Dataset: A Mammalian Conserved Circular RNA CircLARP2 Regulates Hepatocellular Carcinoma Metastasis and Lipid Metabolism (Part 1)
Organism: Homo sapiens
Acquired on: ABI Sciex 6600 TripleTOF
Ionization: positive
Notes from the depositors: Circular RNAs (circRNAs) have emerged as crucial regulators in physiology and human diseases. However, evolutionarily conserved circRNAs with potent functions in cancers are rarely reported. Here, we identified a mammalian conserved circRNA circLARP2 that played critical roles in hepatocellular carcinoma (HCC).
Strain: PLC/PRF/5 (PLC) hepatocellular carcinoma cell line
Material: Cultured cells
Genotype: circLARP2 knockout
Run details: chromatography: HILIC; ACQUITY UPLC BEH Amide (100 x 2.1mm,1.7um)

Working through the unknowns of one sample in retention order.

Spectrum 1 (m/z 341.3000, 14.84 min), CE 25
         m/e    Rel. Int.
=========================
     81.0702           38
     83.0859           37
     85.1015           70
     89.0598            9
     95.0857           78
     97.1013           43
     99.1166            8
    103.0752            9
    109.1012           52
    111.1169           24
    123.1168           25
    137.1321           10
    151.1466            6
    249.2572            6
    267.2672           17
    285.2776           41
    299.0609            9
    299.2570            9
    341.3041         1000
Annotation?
Small ions: 137.1321 C10H17+, 123.1168 C9H15+, 111.1169 C8H15+, 109.1012 C8H13+, 103.0752 C5H11O2+, 99.1166 C7H15+, 97.1013 C7H13+, 95.0857 C7H11+, 89.0598 C4H9O2+, 85.1015 C6H13+, 83.0859 C6H11+, 81.0702 C6H9+. No confident formula. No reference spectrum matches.

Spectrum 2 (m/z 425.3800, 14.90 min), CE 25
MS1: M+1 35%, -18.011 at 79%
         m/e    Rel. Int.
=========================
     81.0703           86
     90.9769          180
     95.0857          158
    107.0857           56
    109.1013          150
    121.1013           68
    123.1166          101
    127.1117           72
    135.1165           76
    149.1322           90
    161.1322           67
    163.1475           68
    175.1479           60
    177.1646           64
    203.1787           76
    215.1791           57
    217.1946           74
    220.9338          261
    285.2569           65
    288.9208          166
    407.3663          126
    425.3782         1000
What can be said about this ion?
Small ions: 161.1322 C12H17+, 149.1322 C11H17+, 135.1165 C10H15+, 127.1117 C8H15O+, 123.1166 C9H15+, 121.1013 C9H13+, 109.1013 C8H13+, 107.0857 C8H11+, 95.0857 C7H11+, 81.0703 C6H9+. No confident formula. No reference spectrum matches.

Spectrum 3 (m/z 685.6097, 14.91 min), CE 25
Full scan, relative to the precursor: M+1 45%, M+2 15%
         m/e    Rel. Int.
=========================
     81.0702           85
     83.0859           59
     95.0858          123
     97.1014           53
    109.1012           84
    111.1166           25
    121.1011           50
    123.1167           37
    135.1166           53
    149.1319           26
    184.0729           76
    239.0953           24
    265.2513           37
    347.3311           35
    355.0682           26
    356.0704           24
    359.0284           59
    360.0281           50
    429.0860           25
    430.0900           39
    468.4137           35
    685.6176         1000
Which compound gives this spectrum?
Small ions: 135.1166 C10H15+, 123.1167 C9H15+, 121.1011 C9H13+, 111.1166 C8H15+, 109.1012 C8H13+, 97.1014 C7H13+, 95.0858 C7H11+, 83.0859 C6H11+, 81.0702 C6H9+. No confident formula. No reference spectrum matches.

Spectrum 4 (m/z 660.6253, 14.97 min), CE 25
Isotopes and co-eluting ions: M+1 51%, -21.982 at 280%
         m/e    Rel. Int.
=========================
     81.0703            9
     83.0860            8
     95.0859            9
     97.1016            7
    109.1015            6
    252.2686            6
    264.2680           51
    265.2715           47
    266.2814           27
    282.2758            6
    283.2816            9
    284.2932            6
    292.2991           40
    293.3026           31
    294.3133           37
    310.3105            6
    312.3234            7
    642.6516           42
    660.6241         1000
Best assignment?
Ion formula C41H83NNaO3+; adduct and structure open. Another ion of the same compound would help confirm this.

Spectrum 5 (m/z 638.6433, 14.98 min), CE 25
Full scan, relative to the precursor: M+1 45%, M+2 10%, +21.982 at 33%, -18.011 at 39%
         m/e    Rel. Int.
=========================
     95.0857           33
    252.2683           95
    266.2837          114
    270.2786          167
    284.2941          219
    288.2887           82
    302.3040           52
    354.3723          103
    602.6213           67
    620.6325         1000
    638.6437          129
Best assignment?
Likely the lipid Cer 41:0;O2 (C41H83NO3, [M+H]+).
Fragment ions: 252.2683 = C17H34N+ | 266.2837 = C18H36N+ | 270.2786 = C17H36NO+ | 284.2941 = C18H38NO+ | 354.3723 = C23H48NO+ | 620.6325 = C41H82NO2+ (H2O lost) | 638.6437 = C41H84NO3+ precursor

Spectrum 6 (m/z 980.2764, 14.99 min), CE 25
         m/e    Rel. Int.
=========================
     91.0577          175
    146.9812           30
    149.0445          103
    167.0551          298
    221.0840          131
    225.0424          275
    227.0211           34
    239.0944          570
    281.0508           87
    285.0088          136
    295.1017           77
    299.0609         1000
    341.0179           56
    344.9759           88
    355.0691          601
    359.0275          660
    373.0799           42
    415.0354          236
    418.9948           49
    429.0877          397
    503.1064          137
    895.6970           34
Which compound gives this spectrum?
Reads as siloxane background ion.

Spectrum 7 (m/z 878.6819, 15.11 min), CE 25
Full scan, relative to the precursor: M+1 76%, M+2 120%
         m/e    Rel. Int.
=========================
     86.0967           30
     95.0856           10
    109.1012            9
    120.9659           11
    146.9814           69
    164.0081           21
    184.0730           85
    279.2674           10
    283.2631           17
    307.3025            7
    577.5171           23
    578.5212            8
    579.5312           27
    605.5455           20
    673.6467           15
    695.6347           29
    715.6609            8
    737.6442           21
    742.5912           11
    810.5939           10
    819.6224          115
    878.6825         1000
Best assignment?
Small ions: 109.1012 C8H13+, 95.0856 C7H11+, 86.0967 C5H12N+. No confident formula. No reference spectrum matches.

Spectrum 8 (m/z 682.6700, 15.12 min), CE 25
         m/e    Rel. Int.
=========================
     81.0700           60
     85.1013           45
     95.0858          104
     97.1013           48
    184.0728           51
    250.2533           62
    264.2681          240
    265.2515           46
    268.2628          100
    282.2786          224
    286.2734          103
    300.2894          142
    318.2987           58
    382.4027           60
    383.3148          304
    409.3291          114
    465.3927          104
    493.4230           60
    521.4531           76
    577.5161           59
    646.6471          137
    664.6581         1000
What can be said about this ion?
Ion formula C43H88NO4+; adduct and structure open.

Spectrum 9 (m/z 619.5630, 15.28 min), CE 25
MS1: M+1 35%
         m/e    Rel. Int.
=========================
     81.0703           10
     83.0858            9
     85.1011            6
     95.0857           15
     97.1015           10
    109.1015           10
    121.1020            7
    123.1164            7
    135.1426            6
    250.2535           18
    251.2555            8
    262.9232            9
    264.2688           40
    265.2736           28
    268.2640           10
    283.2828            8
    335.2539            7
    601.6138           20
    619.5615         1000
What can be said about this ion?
Small ions: 109.1015 C8H13+, 97.1015 C7H13+, 95.0857 C7H11+, 85.1011 C6H13+, 83.0858 C6H11+, 81.0703 C6H9+. No confident formula. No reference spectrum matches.

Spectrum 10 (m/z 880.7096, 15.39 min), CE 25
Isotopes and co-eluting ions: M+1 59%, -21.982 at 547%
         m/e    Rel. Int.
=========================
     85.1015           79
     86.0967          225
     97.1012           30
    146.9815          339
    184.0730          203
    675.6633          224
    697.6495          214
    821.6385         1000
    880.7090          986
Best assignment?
Likely the lipid PC O-42:1 (C50H100NO7P, [M+Na]+).
Fragment ions: 85.1015 = C6H13+ | 86.0967 = C5H12N+ | 146.9815 = C2H5NaO4P+ | 821.6385 = C47H91NaO7P+ (C3H9N lost) | 880.7090 = C50H100NNaO7P+ precursor

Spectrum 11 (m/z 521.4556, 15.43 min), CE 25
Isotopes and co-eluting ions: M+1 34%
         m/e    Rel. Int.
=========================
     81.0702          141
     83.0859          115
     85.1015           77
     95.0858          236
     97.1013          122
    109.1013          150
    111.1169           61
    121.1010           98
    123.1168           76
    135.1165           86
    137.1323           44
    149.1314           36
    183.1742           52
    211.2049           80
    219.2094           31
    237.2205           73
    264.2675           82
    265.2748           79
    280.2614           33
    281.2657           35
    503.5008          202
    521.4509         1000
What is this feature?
Small ions: 137.1323 C10H17+, 135.1165 C10H15+, 123.1168 C9H15+, 121.1010 C9H13+, 111.1169 C8H15+, 109.1013 C8H13+, 97.1013 C7H13+, 95.0858 C7H11+, 85.1015 C6H13+, 83.0859 C6H11+, 81.0702 C6H9+. No confident formula. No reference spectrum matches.

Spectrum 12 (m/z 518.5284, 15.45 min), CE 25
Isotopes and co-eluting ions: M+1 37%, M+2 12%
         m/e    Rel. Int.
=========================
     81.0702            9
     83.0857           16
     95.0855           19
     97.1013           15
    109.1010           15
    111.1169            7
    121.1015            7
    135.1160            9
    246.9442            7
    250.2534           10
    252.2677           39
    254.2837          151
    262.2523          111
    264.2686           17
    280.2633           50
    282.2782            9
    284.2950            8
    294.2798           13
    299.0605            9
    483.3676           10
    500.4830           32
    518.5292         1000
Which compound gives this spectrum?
Tentative formulas, best first: C35H68NO+, score 0.89. Under C35H68NO+: fragment formulas: 294.2798 C19H36NO+, 284.2950 C18H38NO+, 280.2633 C18H34NO+, 264.2686 C18H34N+, 262.2523 C18H32N+, 254.2837 C17H36N+, 250.2534 C17H32N+, 135.1160 C10H15+, 121.1015 C9H13+, 111.1169 C8H15+, 109.1010 C8H13+, 97.1013 C7H13+, 95.0855 C7H11+, 83.0857 C6H11+, 81.0702 C6H9+. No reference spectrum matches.

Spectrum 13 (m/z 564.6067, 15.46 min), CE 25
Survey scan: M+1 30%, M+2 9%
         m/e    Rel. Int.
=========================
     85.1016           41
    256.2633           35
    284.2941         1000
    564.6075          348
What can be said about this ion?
Ion formula probably C38H78NO+.
Fragment ions: 85.1016 = C6H13+ | 284.2941 = C18H38NO+ | 564.6075 = C38H78NO+ precursor
Possible structures for C38H77NO [M+H]+ (probability): CCCCCCCCCCCCCCCCCCCCNC(=O)CCCCCCCCCCCCCCCCC (in silico), p=0.10 | something else, p=0.90

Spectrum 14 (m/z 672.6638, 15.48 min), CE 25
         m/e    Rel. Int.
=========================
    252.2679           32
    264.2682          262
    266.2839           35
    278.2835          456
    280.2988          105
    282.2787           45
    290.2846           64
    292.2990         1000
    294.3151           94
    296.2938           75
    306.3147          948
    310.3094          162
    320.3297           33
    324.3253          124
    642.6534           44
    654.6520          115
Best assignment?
Ion formula probably C45H86NO2+. The spectrum may be mixed.
Fragment ions: 264.2682 = C18H34N+ | 278.2835 = C19H36N+ | 282.2787 = C18H36NO+ | 290.2846 = C20H36N+ | 292.2990 = C20H38N+ | 294.3151 = C20H40N+ | 324.3253 = C21H42NO+ | 642.6534 = C44H84NO+ (CH2O lost)

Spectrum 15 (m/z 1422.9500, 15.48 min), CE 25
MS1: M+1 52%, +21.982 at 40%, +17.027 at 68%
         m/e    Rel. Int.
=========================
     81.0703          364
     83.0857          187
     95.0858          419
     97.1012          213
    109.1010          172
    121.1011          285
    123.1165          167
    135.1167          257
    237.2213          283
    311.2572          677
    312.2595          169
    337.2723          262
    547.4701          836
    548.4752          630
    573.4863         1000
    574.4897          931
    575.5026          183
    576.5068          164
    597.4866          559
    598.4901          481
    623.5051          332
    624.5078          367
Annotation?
Small ions: 135.1167 C10H15+, 123.1165 C9H15+, 121.1011 C9H13+, 109.1010 C8H13+, 97.1012 C7H13+, 95.0858 C7H11+, 83.0857 C6H11+, 81.0703 C6H9+. No confident formula. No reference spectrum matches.

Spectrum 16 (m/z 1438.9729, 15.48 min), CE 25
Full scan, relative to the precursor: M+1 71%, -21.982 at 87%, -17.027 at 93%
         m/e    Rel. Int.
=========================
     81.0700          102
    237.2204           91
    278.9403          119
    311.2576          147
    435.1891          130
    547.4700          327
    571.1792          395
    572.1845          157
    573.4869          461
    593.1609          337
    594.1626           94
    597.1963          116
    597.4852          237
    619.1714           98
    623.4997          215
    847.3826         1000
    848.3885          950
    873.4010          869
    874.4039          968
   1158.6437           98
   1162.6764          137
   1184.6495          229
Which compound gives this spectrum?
Ion formula probably C79H142NO17P2+. Another ion of the same compound would help confirm this. Some main peaks are unassigned, so the spectrum may be mixed.

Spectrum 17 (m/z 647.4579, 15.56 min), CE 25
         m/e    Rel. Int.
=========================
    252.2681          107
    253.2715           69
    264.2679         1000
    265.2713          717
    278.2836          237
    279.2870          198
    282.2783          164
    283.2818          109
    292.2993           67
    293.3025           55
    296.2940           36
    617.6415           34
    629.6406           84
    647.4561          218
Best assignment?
Ion formula probably C42H64O3P+. This scan alone may not settle the call. Some main peaks are unassigned, so the spectrum may be mixed. The spectrum may be mixed.

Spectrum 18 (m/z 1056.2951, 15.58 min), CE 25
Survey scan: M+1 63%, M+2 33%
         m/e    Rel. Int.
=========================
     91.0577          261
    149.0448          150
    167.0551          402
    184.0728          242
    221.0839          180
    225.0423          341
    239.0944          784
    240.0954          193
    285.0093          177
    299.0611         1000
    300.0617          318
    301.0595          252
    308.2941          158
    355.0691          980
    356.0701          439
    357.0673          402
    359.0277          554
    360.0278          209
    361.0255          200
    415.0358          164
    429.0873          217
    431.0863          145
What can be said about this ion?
Small ions: 149.0448 C5H9O5+. No confident formula. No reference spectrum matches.

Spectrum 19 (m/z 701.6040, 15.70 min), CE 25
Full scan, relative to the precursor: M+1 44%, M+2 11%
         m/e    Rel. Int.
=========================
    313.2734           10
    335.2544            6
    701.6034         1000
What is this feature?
Ion C43H82NaO5+, likely [M+Na]+ of C43H82O5; structure open. Likely class: Glycerolipids. This scan alone may not settle the call.
Fragment ions: 313.2734 = C19H37O3+ | 701.6034 = C43H82NaO5+ precursor

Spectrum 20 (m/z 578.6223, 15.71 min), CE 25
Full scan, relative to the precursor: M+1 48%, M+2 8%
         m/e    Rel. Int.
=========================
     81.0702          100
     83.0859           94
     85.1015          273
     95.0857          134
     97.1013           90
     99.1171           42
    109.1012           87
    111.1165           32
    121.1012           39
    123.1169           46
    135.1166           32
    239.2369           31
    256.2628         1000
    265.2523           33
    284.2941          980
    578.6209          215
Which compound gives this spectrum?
Small ions: 109.1012 C8H13+, 97.1013 C7H13+, 95.0857 C7H11+, 85.1015 C6H13+, 83.0859 C6H11+, 81.0702 C6H9+. No confident formula. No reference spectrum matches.

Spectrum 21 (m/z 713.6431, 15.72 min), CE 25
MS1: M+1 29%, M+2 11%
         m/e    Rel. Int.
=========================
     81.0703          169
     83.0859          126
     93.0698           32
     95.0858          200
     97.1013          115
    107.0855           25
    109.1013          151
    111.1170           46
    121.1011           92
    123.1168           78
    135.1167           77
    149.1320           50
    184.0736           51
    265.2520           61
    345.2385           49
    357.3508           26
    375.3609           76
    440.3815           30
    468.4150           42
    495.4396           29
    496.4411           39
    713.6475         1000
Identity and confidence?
Ion formula probably C47H85O4+.
Fragment ions: 81.0703 = C6H9+ | 83.0859 = C6H11+ | 93.0698 = C7H9+ | 95.0858 = C7H11+ | 97.1013 = C7H13+ | 107.0855 = C8H11+ | 109.1013 = C8H13+ | 111.1170 = C8H15+ | 121.1011 = C9H13+ | 123.1168 = C9H15+ | 135.1167 = C10H15+ | 149.1320 = C11H17+ | 184.0736 = C9H12O4+• | 265.2520 = C18H33O+ | 357.3508 = C26H45+ | 495.4396 = C31H59O4+ | 713.6475 = C47H85O4+ precursor

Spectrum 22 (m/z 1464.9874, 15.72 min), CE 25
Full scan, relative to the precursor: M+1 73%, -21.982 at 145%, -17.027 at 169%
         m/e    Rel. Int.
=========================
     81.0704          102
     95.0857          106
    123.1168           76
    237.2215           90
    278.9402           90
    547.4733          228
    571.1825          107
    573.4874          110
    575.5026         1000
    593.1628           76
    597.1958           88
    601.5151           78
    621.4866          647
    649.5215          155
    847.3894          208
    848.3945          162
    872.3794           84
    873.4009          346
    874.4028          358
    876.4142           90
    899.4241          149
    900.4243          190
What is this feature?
Ion formula probably C81H144NO17P2+. Some main peaks are unassigned, so the spectrum may be mixed.
